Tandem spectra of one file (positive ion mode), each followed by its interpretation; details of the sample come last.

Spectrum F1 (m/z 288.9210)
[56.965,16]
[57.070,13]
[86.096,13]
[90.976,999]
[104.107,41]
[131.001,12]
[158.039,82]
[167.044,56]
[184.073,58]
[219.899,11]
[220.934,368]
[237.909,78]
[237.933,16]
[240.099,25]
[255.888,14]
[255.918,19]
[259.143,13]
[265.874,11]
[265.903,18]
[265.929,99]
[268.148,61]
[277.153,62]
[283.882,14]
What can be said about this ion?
Likely inorganic or metal-containing ion. It comes off at 18.0 min.

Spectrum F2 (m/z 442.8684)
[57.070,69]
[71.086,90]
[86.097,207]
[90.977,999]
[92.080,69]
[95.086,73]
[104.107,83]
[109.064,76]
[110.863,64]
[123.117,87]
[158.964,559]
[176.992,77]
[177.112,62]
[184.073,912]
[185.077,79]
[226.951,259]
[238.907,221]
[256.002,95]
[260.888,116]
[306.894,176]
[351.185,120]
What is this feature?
Probably not a sample metabolite as such: salt cluster ion, C2H5N2O14PNa4K+. It comes off at 18.0 min.

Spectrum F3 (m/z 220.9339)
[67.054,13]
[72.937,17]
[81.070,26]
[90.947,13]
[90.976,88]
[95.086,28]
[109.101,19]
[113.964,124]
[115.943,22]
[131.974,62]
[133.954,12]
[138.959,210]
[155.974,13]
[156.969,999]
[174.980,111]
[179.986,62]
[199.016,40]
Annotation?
Likely inorganic or metal-containing ion. It comes off at 18.0 min.

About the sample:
Species: Homo sapiens
Method: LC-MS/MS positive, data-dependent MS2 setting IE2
Material: plasma
Data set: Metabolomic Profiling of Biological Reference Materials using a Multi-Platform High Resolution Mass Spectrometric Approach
